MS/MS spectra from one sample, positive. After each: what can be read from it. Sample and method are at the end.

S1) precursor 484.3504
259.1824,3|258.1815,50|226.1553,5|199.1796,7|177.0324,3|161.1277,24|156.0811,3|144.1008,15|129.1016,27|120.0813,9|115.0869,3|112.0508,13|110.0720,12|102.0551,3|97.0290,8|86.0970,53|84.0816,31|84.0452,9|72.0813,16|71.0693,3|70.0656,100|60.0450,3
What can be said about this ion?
Low-mass fragments fit 120.0813 C8H10N+, 112.0508 C4H6N3O+, 110.0720 C5H8N3+, 97.0290 C5H5O2+, 86.0970 C5H12N+, 84.0816 C5H10N+, 84.0452 C4H6NO+, 72.0813 C4H10N+, 70.0656 C4H8N+. Possible markers: 84.0816 (lysine or pipecolate immonium), 70.0656 (proline immonium).

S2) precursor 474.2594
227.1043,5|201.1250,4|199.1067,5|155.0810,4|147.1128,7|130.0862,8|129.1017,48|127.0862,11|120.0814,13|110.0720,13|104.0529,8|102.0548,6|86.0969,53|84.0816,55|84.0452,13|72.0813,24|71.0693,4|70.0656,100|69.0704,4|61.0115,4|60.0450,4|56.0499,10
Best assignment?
Low-mass fragments fit 120.0814 C8H10N+, 110.0720 C5H8N3+, 102.0548 C4H8NO2+, 86.0969 C5H12N+, 84.0816 C5H10N+, 84.0452 C4H6NO+, 72.0813 C4H10N+, 70.0656 C4H8N+, 56.0499 C3H6N+. Possible markers: 86.0969 (leucine or isoleucine immonium), 84.0816 (lysine or pipecolate immonium), 70.0656 (proline immonium).

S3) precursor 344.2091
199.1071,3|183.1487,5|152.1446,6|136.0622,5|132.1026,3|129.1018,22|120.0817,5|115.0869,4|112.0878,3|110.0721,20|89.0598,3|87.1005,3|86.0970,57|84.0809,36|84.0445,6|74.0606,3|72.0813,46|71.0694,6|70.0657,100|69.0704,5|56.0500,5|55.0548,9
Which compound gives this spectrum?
Low-mass fragments fit 152.1446 C10H18N+, 136.0622 C5H6N5+, 120.0817 C8H10N+, 110.0721 C5H8N3+, 86.0970 C5H12N+, 84.0809 C5H10N+, 84.0445 C4H6NO+, 72.0813 C4H10N+, 70.0657 C4H8N+, 55.0548 C4H7+. Possible markers: 110.0721 (histidine immonium), 86.0970 (leucine or isoleucine immonium), 84.0809 (lysine or pipecolate immonium).

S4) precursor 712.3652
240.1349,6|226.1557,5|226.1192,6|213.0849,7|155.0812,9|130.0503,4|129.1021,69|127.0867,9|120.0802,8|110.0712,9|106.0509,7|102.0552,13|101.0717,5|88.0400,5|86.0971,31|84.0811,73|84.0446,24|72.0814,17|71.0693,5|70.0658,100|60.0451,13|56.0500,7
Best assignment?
Low-mass fragments fit 110.0712 C5H8N3+, 102.0552 C4H8NO2+, 101.0717 C4H9N2O+, 88.0400 C3H6NO2+, 86.0971 C5H12N+, 84.0811 C5H10N+, 84.0446 C4H6NO+, 72.0814 C4H10N+, 70.0658 C4H8N+, 60.0451 C2H6NO+, 56.0500 C3H6N+. Possible markers: 86.0971 (leucine or isoleucine immonium), 84.0811 (lysine or pipecolate immonium), 84.0446 (glutamate or glutamine fragment).

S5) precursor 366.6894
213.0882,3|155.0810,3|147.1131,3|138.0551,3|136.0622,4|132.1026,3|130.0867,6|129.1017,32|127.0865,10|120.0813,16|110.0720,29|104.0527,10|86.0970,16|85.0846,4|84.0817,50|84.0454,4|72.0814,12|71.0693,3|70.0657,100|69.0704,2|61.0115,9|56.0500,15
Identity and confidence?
Low-mass fragments fit 130.0867 C6H12NO2+, 120.0813 C8H10N+, 110.0720 C5H8N3+, 86.0970 C5H12N+, 84.0817 C5H10N+, 72.0814 C4H10N+, 70.0657 C4H8N+, 56.0500 C3H6N+. Possible markers: 120.0813 (phenylalanine immonium), 110.0720 (histidine immonium), 86.0970 (leucine or isoleucine immonium).

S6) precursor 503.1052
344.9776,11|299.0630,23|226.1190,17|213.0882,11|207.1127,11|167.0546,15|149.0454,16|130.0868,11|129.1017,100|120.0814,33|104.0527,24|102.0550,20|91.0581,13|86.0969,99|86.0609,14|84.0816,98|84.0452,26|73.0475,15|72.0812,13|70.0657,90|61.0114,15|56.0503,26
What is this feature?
Reads as siloxane background ion. Estimated probability 0.95.

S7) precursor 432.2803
177.1131,6 [C8H17O4+ (*CCOCCOCCOCCO)]|133.0858,42 [C6H13O3+ (*CCOCCOCCO)]|129.1017,4|89.0606,100 [C4H9O2+ (*CCOCCO)]|87.0446,6 [C4H7O2+]|86.0969,3|84.0816,4|72.0812,3|70.0656,6
Which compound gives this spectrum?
Likely Nonaethylene glycol, OCCOCCOCCOCCOCCOCCOCCOCCOCCO (C18H38O10, [M+NH4]+). Likely class: Organooxygen compounds. Estimated probability 0.85.
Structure candidates for C18H38O10 [M+NH4]+, most likely first: Nonaethylene glycol, OCCOCCOCCOCCOCCOCCOCCOCCOCCO: 0.85 | none of these: 0.15

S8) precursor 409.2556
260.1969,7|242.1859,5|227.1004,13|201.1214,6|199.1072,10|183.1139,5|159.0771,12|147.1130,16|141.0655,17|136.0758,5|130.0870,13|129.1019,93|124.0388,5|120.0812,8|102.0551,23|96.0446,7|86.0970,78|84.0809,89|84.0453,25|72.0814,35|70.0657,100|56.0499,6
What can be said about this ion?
Candidate ion formulas, none certain: C19H33N6O4+ (score 0.16, explains 93%). Low-mass fragments fit 159.0771 C6H11N2O3+, 147.1130 C6H15N2O2+, 130.0870 C6H12NO2+, 120.0812 C8H10N+, 102.0551 C4H8NO2+, 96.0446 C5H6NO+, 86.0970 C5H12N+, 84.0809 C5H10N+, 84.0453 C4H6NO+, 72.0814 C4H10N+, 70.0657 C4H8N+, 56.0499 C3H6N+. Possible markers: 86.0970 (leucine or isoleucine immonium), 84.0809 (lysine or pipecolate immonium), 84.0453 (glutamate or glutamine fragment).

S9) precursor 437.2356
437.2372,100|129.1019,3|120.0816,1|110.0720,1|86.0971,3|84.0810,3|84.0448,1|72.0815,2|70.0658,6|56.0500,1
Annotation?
Low-mass fragments fit 120.0816 C8H10N+, 110.0720 C5H8N3+, 86.0971 C5H12N+, 84.0810 C5H10N+, 84.0448 C4H6NO+, 72.0815 C4H10N+, 70.0658 C4H8N+, 56.0500 C3H6N+. Possible markers: 120.0816 (phenylalanine immonium), 110.0720 (histidine immonium), 86.0971 (leucine or isoleucine immonium).

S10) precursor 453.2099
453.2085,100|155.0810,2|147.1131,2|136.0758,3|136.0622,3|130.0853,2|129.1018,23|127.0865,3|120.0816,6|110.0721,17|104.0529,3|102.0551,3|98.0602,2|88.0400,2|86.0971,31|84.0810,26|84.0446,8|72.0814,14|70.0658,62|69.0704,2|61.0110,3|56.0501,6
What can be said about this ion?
Low-mass fragments fit 120.0816 C8H10N+, 110.0721 C5H8N3+, 86.0971 C5H12N+, 84.0810 C5H10N+, 84.0446 C4H6NO+, 72.0814 C4H10N+, 70.0658 C4H8N+, 56.0501 C3H6N+. Possible markers: 110.0721 (histidine immonium), 86.0971 (leucine or isoleucine immonium), 84.0810 (lysine or pipecolate immonium).

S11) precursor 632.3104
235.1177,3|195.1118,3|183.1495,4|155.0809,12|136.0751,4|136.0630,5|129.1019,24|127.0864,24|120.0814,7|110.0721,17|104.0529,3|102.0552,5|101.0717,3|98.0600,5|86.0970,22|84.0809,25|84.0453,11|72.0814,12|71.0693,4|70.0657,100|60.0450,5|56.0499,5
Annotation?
Low-mass fragments fit 120.0814 C8H10N+, 110.0721 C5H8N3+, 86.0970 C5H12N+, 84.0809 C5H10N+, 84.0453 C4H6NO+, 72.0814 C4H10N+, 70.0657 C4H8N+, 60.0450 C2H6NO+, 56.0499 C3H6N+. Possible markers: 110.0721 (histidine immonium), 86.0970 (leucine or isoleucine immonium), 84.0809 (lysine or pipecolate immonium).

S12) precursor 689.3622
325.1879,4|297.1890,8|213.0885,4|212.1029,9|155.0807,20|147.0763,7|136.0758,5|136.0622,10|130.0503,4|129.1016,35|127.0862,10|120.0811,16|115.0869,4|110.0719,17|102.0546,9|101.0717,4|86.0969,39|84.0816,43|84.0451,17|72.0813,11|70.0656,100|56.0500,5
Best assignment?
Low-mass fragments fit 136.0758 C8H10NO+, 136.0622 C5H6N5+, 120.0811 C8H10N+, 110.0719 C5H8N3+, 86.0969 C5H12N+, 84.0816 C5H10N+, 84.0451 C4H6NO+, 72.0813 C4H10N+, 70.0656 C4H8N+. Possible markers: 120.0811 (phenylalanine immonium), 110.0719 (histidine immonium), 86.0969 (leucine or isoleucine immonium).

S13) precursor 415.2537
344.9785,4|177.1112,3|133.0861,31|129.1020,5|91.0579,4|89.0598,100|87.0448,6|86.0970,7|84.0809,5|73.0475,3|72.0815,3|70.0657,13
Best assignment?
Low-mass fragments fit 133.0861 C6H13O3+, 89.0598 C4H9O2+, 87.0448 C4H7O2+, 86.0970 C5H12N+, 84.0809 C5H10N+, 70.0657 C4H8N+. Possible markers: 133.0861 (polyethylene glycol unit), 89.0598 (polyethylene glycol unit).

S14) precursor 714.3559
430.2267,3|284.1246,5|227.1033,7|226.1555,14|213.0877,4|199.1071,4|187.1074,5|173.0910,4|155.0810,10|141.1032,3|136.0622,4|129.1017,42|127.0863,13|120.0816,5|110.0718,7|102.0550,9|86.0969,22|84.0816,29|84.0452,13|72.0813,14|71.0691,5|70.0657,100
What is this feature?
Low-mass fragments fit 110.0718 C5H8N3+, 102.0550 C4H8NO2+, 86.0969 C5H12N+, 84.0816 C5H10N+, 84.0452 C4H6NO+, 72.0813 C4H10N+, 70.0657 C4H8N+. Possible markers: 86.0969 (leucine or isoleucine immonium), 84.0816 (lysine or pipecolate immonium), 70.0657 (proline immonium).

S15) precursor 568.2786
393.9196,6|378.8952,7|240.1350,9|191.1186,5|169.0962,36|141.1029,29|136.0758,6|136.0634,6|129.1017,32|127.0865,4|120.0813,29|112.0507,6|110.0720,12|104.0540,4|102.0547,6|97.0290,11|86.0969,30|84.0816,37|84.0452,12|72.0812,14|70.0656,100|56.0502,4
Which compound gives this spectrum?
Low-mass fragments fit 141.1029 C7H13N2O+, 120.0813 C8H10N+, 112.0507 C4H6N3O+, 110.0720 C5H8N3+, 97.0290 C5H5O2+, 86.0969 C5H12N+, 84.0816 C5H10N+, 84.0452 C4H6NO+, 72.0812 C4H10N+, 70.0656 C4H8N+. Possible markers: 120.0813 (phenylalanine immonium), 86.0969 (leucine or isoleucine immonium), 84.0816 (lysine or pipecolate immonium).

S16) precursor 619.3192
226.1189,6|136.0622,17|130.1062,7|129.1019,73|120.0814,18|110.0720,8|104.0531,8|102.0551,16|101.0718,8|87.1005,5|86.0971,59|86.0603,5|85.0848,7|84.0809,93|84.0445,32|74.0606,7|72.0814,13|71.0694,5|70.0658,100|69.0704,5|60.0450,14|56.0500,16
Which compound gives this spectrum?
Low-mass fragments fit 136.0622 C5H6N5+, 120.0814 C8H10N+, 110.0720 C5H8N3+, 102.0551 C4H8NO2+, 101.0718 C4H9N2O+, 86.0971 C5H12N+, 86.0603 C4H8NO+, 84.0809 C5H10N+, 84.0445 C4H6NO+, 74.0606 C3H8NO+, 72.0814 C4H10N+, 70.0658 C4H8N+, 60.0450 C2H6NO+, 56.0500 C3H6N+. Possible markers: 136.0622 (protonated adenine), 120.0814 (phenylalanine immonium), 86.0971 (leucine or isoleucine immonium).

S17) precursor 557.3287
228.1329,4|226.1557,4|215.1398,10 [C10H19N2O3+]|213.0883,6|196.0602,4|187.1427,23|171.0777,4 [C7H11N2O3+]|155.0805,6|129.1017,34|127.0866,8 [C6H11N2O+]|120.0813,10 [C8H10N+]|116.0712,6 [C5H10NO2+]|110.0719,12 [C5H8N3+]|102.0550,7 [C4H8NO2+]|101.0716,6 [C4H9N2O+]|86.0969,45 [C5H12N+]|84.0816,40 [C5H10N+]|84.0452,13 [C4H6NO+]|72.0813,28 [C4H10N+]|71.0693,4|70.0656,100 [C4H8N+]|56.0504,4
Identity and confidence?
Best ion formula, uncertain: C25H45N6O8+. This spectrum alone may not be enough to confirm it. Estimated probability 0.69.

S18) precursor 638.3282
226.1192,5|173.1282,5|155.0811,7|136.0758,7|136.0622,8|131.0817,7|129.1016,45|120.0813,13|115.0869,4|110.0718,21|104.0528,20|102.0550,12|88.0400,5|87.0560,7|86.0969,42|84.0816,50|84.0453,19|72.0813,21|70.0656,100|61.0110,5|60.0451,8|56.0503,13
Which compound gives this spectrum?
Low-mass fragments fit 136.0758 C8H10NO+, 136.0622 C5H6N5+, 131.0817 C5H11N2O2+, 120.0813 C8H10N+, 110.0718 C5H8N3+, 102.0550 C4H8NO2+, 88.0400 C3H6NO2+, 87.0560 C3H7N2O+, 86.0969 C5H12N+, 84.0816 C5H10N+, 84.0453 C4H6NO+, 72.0813 C4H10N+, 70.0656 C4H8N+, 60.0451 C2H6NO+, 56.0503 C3H6N+. Possible markers: 110.0718 (histidine immonium), 86.0969 (leucine or isoleucine immonium), 84.0816 (lysine or pipecolate immonium).

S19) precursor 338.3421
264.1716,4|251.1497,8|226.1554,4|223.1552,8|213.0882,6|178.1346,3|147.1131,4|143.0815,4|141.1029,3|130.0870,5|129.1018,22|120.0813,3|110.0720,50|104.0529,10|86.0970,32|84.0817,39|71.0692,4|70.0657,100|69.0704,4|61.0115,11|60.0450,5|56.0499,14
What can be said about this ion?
Low-mass fragments fit 110.0720 C5H8N3+, 86.0970 C5H12N+, 84.0817 C5H10N+, 70.0657 C4H8N+, 60.0450 C2H6NO+, 56.0499 C3H6N+. Possible markers: 110.0720 (histidine immonium), 86.0970 (leucine or isoleucine immonium), 84.0817 (lysine or pipecolate immonium).

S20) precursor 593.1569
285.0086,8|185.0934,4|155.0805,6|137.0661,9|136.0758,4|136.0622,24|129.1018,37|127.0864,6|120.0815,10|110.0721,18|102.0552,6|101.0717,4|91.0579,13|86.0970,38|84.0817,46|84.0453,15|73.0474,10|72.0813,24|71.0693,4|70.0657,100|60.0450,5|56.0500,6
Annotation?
Low-mass fragments fit 136.0622 C5H6N5+, 120.0815 C8H10N+, 110.0721 C5H8N3+, 102.0552 C4H8NO2+, 86.0970 C5H12N+, 84.0817 C5H10N+, 84.0453 C4H6NO+, 72.0813 C4H10N+, 70.0657 C4H8N+, 56.0500 C3H6N+. Possible markers: 136.0622 (protonated adenine), 110.0721 (histidine immonium), 86.0970 (leucine or isoleucine immonium).

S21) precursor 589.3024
226.1555,11 [C11H20N3O2+]|213.0876,5 [C9H13N2O4+]|183.1490,4|155.0810,5|141.1014,5|136.0758,13 [C8H10NO+]|136.0622,5|129.1018,58 [C6H13N2O+]|120.0815,37 [C8H10N+]|113.0714,4 [C5H9N2O+]|110.0722,15 [C5H8N3+]|104.0529,5|102.0552,11 [C4H8NO2+]|101.0718,6 [C4H9N2O+]|86.0970,42 [C5H12N+]|84.0809,52 [C5H10N+]|84.0453,20 [C4H6NO+]|74.0606,4 [C3H8NO+]|72.0814,27 [C4H10N+]|70.0657,100 [C4H8N+]|60.0450,6 [C2H6NO+]|56.0499,7 [C3H6N+]
What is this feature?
Best ion formula, uncertain: C33H41N4O6+. This spectrum alone may not be enough to confirm it. Estimated probability 0.59.
Structure candidates for C33H40N4O6 [M+H]+, most likely first: CCC1=C(C)C(C=c2[nH]c(=Cc3[nH]c(CC4NC(=O)C(C)=C4CC)c(C)c3CCC(=O)O)c(CCC(=O)O)c2C)=NC1=O: 0.23 | none of these: 0.77

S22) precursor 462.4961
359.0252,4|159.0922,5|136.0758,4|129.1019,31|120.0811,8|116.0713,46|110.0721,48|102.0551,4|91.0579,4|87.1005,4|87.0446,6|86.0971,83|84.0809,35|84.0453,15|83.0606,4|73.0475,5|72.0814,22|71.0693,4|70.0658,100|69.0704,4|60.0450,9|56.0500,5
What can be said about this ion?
Low-mass fragments fit 159.0922 C10H11N2+, 120.0811 C8H10N+, 116.0713 C5H10NO2+, 110.0721 C5H8N3+, 87.0446 C4H7O2+, 86.0971 C5H12N+, 84.0809 C5H10N+, 84.0453 C4H6NO+, 72.0814 C4H10N+, 70.0658 C4H8N+, 60.0450 C2H6NO+, 56.0500 C3H6N+. Possible markers: 110.0721 (histidine immonium), 86.0971 (leucine or isoleucine immonium), 84.0809 (lysine or pipecolate immonium).

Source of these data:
Species named by the depositors: Rattus norvegicus
Instrument: Thermo Q Exactive HF-X Orbitrap
Method: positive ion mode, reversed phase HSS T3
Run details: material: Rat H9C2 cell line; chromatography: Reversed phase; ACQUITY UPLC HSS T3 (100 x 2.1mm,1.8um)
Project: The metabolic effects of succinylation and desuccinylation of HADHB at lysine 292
